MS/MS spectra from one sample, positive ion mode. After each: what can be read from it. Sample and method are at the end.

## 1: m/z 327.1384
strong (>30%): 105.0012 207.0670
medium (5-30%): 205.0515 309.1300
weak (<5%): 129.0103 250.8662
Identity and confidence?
Ion formula C23H19O2+; adduct and structure open. A better scan would help confirm this. Much of the strong signal is not assigned to this ion. tR 9.0 min.

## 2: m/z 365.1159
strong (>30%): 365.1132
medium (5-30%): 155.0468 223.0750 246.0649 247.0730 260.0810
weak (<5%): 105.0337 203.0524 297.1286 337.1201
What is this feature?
Losses from the precursor: CO to 337.1201. Best ion formula, uncertain: C23H18NaO3+. This ion alone may not settle the call. tR 9.1 min.

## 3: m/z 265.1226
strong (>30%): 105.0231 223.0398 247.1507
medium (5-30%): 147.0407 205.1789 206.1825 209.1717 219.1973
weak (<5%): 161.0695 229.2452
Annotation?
Ion formula C18H17O2+; adduct and structure open. A better scan would help confirm this. Much of the strong signal is not assigned to this ion. tR 9.5 min.

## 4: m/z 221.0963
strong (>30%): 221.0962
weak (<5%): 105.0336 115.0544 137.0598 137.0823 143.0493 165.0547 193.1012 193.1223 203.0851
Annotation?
Losses from the precursor: H2O to 203.0851, CO to 193.1012, C6H6 to 143.0493. Likely formula C16H12O ([M+H]+, ion C16H13O+). A better scan would help confirm this. tR 9.7 min.
Possible structures for C16H12O [M+H]+ (probability): 2,5-diphenylfuran, c1ccc(-c2ccc(-c3ccccc3)o2)cc1 0.42 | not listed 0.58

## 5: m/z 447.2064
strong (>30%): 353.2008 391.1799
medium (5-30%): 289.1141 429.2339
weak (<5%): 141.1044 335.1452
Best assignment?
Tentative formulas, best first: C22H31N4O4S+ (score 0.25, explains 70%). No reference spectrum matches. tR 9.8 min.

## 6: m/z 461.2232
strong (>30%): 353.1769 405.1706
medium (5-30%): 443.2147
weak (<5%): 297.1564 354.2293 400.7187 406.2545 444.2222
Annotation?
Tentative formulas, best first: C23H33N4O4S+ (score 0.12, explains 61%). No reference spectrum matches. tR 10.1 min.

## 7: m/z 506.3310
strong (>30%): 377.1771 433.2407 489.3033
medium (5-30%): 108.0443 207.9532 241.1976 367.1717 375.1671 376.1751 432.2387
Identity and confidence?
Losses from the precursor: NH3 to 489.3033. Tentative formulas, best first: C29H48NO4S+ (score 0.60, explains 55%). Assuming C29H48NO4S+: fragment formulas: 489.3033 C29H45O4S+, 433.2407 C25H37O4S+. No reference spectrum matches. tR 10.4 min.

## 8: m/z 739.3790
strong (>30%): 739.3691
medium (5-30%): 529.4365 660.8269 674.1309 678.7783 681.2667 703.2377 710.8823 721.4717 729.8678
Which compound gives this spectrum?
Formula: undetermined. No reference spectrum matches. tR 11.6 min.

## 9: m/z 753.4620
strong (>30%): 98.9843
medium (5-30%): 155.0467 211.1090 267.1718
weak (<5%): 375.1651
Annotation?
Tentative formulas, best first: C41H71O8P2+ (score 0.30, explains 100%); C35H70NaO15+ (score 0.22, explains 95%). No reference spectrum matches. tR 12.0 min.

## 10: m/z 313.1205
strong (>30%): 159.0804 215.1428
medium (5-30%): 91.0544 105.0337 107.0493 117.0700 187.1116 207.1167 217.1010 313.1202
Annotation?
Losses from the precursor: H3PO4 to 215.1428. Fragments with one fitting formula: 117.0700 C9H9+, 107.0493 C7H7O+, 91.0544 C7H7+. Possible markers: 91.0544 (benzyl or tropylium). Tentative formulas, best first: C15H22O5P+ (score 0.40, explains 81%). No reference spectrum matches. tR 12.2 min.

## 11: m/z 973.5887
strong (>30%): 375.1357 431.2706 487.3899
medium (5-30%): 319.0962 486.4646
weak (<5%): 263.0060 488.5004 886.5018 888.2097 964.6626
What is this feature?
Best ion formula, uncertain: C58H87O8P2+. A better scan would help confirm this. tR 12.5 min.
Possible structures for C29H43O4P [2M+H]+ (probability): CC(C)(C)c1cc2c(c(C(C)(C)C)c1)OP(=O)(O)Oc1c(cc(C(C)(C)C)cc1C(C)(C)C)C2 0.30 | not listed 0.70

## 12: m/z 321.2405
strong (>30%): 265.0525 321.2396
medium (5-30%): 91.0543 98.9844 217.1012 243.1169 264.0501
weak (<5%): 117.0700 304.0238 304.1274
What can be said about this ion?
Best ion formula, uncertain: C18H34NaO3+. This ion alone may not settle the call. tR 12.7 min.

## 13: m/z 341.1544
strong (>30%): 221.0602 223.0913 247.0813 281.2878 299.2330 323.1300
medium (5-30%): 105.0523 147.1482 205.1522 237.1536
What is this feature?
Best ion formula, uncertain: C24H21O2+. A better scan would help confirm this. Much of the strong signal is not assigned to this ion. tR 12.7 min.

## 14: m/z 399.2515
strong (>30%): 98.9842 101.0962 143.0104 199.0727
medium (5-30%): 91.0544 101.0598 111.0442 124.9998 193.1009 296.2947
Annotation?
Assigned ions: 199.0727 C6H16O5P+, 143.0104 C2H8O5P+, 124.9998 C2H6O4P+, 111.0442 C6H7O2+, 101.0962 C6H13O+, 98.9842 H4O4P+. [M+H]+ of C18H39O7P; probably Tri(butoxyethyl)phosphate, CCCCOCCOP(=O)(OCCOCCCC)OCCOCCCC or a near isomer. tR 13.1 min.
Possible structures for C18H39O7P [M+H]+ (probability): Tri(butoxyethyl)phosphate, CCCCOCCOP(=O)(OCCOCCCC)OCCOCCCC 0.43 | not listed 0.57

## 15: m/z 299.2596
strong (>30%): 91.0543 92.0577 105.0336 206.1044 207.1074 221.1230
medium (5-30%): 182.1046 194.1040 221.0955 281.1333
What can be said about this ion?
Fragments with one fitting formula: 91.0543 C7H7+. Possible markers: 91.0543 (benzyl or tropylium). Formula: undetermined. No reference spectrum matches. tR 13.7 min.

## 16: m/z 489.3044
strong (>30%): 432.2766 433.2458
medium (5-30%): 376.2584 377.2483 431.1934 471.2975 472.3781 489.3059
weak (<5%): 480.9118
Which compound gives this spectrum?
Best ion formula, uncertain: C29H44O4P+. What was isolated is the M+2 isotope of that ion. tR 14.1 min.

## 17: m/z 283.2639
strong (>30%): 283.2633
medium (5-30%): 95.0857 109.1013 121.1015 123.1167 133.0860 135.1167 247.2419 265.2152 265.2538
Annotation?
Losses from the precursor: H2O to 265.2538, 2 H2O to 247.2419. Peaks explained: 109.1013 C8H13+, 95.0857 C7H11+. Likely formula C18H34O2 ([M+H]+, ion C18H35O2+). tR 14.1 min.

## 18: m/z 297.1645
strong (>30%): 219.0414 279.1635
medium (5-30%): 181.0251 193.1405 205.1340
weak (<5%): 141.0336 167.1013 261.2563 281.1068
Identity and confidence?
Ion formula C23H21+; adduct and structure open. A better scan would help confirm this. Much of the strong signal is not assigned to this ion. tR 14.5 min.

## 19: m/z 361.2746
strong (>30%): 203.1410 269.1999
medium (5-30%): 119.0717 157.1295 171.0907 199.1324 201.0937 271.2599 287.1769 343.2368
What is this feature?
Best ion formula, uncertain: C23H37O3+. Much of the strong signal is not assigned to this ion. tR 14.6 min.

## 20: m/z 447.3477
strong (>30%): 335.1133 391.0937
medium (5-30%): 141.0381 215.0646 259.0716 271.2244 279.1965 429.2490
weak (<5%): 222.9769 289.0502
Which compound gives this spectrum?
Best ion formula, uncertain: C28H47O4+. tR 15.0 min.

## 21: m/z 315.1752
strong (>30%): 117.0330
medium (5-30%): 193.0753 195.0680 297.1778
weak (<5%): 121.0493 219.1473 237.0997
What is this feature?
Tentative formulas, best first: C23H23O+ (score 0.54, explains 39%). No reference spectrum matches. tR 15.2 min.

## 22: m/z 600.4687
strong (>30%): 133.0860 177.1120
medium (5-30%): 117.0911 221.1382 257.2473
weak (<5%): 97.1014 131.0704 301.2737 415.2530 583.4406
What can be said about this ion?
Main product ions: 257.2473 C16H33O2+, 177.1120 C8H17O4+, 133.0860 C6H13O3+, 117.0911 C6H13O2+. [M+NH4]+ of C30H62O10; probably Polidocanol, CCCCCCCCCCCCOCCOCCOCCOCCOCCOCCOCCOCCOCCO or a near isomer. tR 16.4 min.
Possible structures for C30H62O10 [M+NH4]+ (probability): Polidocanol, CCCCCCCCCCCCOCCOCCOCCOCCOCCOCCOCCOCCOCCO 0.89 | not listed 0.11

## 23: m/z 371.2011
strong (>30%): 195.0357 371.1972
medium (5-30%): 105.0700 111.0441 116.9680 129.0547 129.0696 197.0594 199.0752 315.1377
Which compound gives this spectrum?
Losses from the precursor: C4H8 to 315.1377. Fragments with one fitting formula: 129.0696 C10H9+, 129.0547 C6H9O3+, 111.0441 C6H7O2+, 105.0700 C8H9+. Tentative formulas, best first: C18H31N2O4S+ (score 0.17, explains 76%). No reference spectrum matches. tR 16.5 min.

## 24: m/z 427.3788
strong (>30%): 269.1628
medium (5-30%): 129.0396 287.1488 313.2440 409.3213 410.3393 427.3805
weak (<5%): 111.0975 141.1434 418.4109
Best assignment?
Ion formula C26H51O4+; adduct and structure open. A better scan would help confirm this. Much of the strong signal is not assigned to this ion. tR 17.7 min.

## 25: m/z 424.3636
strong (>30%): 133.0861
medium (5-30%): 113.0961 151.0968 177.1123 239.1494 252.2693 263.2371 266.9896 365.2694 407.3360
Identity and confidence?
Losses from the precursor: NH3 to 407.3360. Fragments: 407.3360 C22H47O6+, 239.1494 C10H23O6+, 151.0968 C6H15O4+, 113.0961 C7H13O+. [M+NH4]+ of C22H46O6; probably Laureth-5, CCCCCCCCCCCCOCCOCCOCCOCCOCCO or a near isomer. tR 17.7 min.
Possible structures for C22H46O6 [M+NH4]+ (probability): Laureth-5, CCCCCCCCCCCCOCCOCCOCCOCCOCCO 0.74 | not listed 0.26

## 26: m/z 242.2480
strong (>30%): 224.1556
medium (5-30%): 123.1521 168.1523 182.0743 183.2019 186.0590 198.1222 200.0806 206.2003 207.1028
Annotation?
Best ion formula, uncertain: C15H32NO+. A better scan would help confirm this. tR 18.0 min.

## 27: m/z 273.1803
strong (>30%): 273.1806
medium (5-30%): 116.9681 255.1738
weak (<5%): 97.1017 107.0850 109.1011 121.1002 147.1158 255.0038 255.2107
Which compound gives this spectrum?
Fragments with one fitting formula: 109.1011 C8H13+, 107.0850 C8H11+, 97.1017 C7H13+. Formula: undetermined. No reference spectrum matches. tR 18.2 min.

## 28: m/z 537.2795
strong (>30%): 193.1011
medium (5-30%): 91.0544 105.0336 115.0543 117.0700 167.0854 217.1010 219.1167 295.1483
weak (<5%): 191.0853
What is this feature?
Fragments with one fitting formula: 117.0700 C9H9+, 115.0543 C9H7+, 91.0544 C7H7+. Formula: undetermined. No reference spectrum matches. tR 19.5 min.

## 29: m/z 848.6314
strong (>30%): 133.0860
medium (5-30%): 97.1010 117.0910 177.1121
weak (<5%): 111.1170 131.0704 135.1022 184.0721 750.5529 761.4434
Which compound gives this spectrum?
Main product ions: 177.1121 C8H17O4+, 133.0860 C6H13O3+. Likely formula C42H86O15 ([M+NH4]+, ion C42H90NO15+). tR 19.7 min.
Possible structures for C42H86O15 [M+NH4]+ (probability): CCCCCCCCCCCCCCOCCOCCOCCOCCOCCOCCOCCOCCOCCOCCOCCOCCOCCOCCO 0.48 | not listed 0.52

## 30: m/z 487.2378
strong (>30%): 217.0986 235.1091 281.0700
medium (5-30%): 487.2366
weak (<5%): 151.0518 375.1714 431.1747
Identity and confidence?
Tentative formulas, best first: C24H41O6P2+ (score 0.85, explains 100%). If right, neutral C24H40O6P2, [M+H]+. Assuming C24H41O6P2+: fragment formulas: 281.0700 C10H19O5P2+, 217.0986 C10H18O3P+, 151.0518 C5H12O3P+. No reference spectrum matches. tR 19.7 min.

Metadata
Source: Homo sapiens
Instrument: LTQ Orbitrap Velos
Study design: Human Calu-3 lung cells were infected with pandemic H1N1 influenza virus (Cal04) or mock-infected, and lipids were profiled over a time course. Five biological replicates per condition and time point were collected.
Sample: treatment: mock infection; extract: MPLEx chloroform/methanol, organic phase (lipids); material: cultured lung cells, lipid extract; strain: Calu-3; method: lipidomics LC-MS/MS, positive mode, C18 column, LTQ Orbitrap Velos; time: 0 h
Dataset: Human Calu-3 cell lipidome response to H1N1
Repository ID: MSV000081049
